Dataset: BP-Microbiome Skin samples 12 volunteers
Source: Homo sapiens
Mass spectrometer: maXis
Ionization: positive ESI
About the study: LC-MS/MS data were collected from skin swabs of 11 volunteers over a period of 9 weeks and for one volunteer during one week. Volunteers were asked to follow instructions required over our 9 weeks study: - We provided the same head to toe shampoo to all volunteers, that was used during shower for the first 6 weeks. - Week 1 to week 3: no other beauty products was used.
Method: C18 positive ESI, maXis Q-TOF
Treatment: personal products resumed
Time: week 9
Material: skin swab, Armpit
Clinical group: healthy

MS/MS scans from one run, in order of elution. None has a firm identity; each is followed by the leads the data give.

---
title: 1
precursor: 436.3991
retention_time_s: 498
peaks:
  419.3733: 100  # C24H51O5+
  420.3747: 31
  195.1220: 14  # C8H19O5+
  133.0849: 11
  89.0584: 9
  107.0701: 5  # C4H11O3+
  113.1319: 5  # C8H17+
  421.3753: 4
  151.0971: 4  # C6H15O4+
  155.1816: 4
  436.3978: 4  # C24H54NO5+ (precursor)
  177.1115: 4
  419.4242: 4
  134.0901: 3
  196.1240: 3
  99.1155: 3
  225.2535: 3
  141.1636: 2
  83.0837: 2
  286.7700: 2
  313.3107: 2
  184.8926: 2
  97.0993: 2
  420.4431: 2
Call: [M+NH4]+ of C24H50O5; a weak lead is 2-[2-[2-(2-hexadecoxyethoxy)ethoxy]ethoxy]ethanol, CCCCCCCCCCCCCCCCOCCOCCOCCOCCO or something close to it.
Possible structures for C24H50O5 [M+NH4]+ (probability): 2-[2-[2-(2-hexadecoxyethoxy)ethoxy]ethoxy]ethanol, CCCCCCCCCCCCCCCCOCCOCCOCCOCCO: 52%; none of these: 48%

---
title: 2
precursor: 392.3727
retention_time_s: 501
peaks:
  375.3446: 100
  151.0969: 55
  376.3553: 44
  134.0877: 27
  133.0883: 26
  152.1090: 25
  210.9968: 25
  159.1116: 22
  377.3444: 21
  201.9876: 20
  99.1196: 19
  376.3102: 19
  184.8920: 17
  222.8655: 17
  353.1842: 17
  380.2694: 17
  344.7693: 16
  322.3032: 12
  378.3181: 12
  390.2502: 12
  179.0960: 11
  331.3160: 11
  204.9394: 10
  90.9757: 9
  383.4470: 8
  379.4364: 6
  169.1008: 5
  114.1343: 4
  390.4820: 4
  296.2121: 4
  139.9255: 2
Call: Best ion formula, uncertain: C22H50NO4+. This scan alone may not settle the call. Some main peaks are unassigned, so the spectrum may be mixed.

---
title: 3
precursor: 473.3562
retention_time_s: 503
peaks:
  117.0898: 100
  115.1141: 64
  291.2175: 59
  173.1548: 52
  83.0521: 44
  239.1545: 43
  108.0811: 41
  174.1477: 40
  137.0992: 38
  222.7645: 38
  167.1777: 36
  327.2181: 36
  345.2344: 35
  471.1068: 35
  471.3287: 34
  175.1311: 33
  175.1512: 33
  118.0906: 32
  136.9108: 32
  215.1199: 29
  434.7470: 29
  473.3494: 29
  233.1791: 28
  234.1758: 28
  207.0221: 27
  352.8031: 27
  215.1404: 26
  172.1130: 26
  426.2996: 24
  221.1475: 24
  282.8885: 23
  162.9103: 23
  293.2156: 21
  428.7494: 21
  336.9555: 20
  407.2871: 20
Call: Fragments with one fitting formula: 173.1548 C10H21O2+, 167.1777 C12H23+, 108.0811 C7H10N+. Formula: undetermined. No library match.

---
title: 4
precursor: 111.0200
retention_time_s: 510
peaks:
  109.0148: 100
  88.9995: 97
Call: Best ion formula, uncertain: C2H8O3P+. This scan alone may not settle the call. Some main peaks are unassigned, so the spectrum may be mixed.

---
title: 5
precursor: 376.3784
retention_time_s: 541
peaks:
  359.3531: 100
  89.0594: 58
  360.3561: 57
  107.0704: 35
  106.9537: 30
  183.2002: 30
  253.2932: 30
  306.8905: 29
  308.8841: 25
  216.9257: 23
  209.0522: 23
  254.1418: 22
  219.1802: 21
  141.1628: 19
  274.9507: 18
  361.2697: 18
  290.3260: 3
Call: Composition C22H50NO3+; not identified further. This scan alone may not settle the call. Some main peaks are unassigned, so the spectrum may be mixed.

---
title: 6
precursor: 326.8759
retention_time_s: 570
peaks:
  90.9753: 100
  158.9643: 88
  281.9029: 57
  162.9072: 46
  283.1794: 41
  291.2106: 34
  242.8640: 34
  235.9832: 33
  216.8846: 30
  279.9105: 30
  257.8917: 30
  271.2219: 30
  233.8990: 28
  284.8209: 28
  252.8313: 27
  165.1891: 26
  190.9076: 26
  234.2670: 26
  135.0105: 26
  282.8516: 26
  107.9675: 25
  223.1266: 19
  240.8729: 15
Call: Reads as inorganic or metal-containing ion. This scan alone may not settle the call.

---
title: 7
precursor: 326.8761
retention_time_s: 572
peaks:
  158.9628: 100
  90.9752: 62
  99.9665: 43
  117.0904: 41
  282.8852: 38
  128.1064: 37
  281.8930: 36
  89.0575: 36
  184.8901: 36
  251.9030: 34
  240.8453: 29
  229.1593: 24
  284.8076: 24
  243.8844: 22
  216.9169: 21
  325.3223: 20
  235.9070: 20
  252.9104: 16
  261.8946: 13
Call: Reads as inorganic or metal-containing ion. This scan alone may not settle the call.

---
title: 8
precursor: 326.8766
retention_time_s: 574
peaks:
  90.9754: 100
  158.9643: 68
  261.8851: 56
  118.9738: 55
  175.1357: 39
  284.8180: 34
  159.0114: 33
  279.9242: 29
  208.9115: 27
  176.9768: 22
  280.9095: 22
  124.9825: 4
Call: Reads as inorganic or metal-containing ion. This scan alone may not settle the call.

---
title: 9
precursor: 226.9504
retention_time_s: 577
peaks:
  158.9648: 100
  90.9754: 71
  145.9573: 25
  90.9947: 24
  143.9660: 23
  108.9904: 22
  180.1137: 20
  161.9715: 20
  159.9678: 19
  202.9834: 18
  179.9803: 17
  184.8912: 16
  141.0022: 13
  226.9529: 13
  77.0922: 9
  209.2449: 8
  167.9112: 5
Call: Likely salt cluster ion: C3H3O6Na4+. This scan alone may not settle the call.

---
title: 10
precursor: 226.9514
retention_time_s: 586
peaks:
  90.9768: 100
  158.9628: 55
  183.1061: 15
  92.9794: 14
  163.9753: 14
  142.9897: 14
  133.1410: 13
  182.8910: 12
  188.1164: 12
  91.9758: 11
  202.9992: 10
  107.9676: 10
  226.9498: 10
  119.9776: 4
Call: Reads as inorganic or metal-containing ion.

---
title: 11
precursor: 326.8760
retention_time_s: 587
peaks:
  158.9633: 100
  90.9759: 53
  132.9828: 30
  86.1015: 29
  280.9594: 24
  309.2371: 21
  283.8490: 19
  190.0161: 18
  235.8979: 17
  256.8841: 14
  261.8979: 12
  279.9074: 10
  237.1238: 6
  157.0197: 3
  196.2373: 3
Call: Reads as inorganic or metal-containing ion. This scan alone may not settle the call.

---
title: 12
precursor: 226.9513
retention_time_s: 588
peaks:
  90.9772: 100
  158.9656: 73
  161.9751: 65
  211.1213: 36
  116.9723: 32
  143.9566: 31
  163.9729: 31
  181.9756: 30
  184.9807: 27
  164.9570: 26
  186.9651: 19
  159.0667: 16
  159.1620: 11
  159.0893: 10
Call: Likely salt cluster ion: C3HO4F3Na3+. This scan alone may not settle the call.

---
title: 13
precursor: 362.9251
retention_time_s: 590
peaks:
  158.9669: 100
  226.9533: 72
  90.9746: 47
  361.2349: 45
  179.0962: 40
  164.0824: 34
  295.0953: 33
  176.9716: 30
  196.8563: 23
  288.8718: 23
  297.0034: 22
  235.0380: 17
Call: Reads as inorganic or metal-containing ion. This scan alone may not settle the call.

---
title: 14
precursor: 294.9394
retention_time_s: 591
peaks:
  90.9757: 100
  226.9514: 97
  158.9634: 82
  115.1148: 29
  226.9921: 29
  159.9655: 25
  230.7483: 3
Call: Likely salt cluster ion: C4O4F6Na3+.

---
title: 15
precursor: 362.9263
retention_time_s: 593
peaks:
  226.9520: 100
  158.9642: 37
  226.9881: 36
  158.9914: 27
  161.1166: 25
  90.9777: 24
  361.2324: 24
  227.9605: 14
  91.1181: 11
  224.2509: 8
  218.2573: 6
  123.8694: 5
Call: Reads as inorganic or metal-containing ion. This scan alone may not settle the call.

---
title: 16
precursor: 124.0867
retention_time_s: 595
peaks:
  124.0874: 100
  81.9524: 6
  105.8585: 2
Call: Best ion formula, uncertain: C6H10N3+. This scan alone may not settle the call.
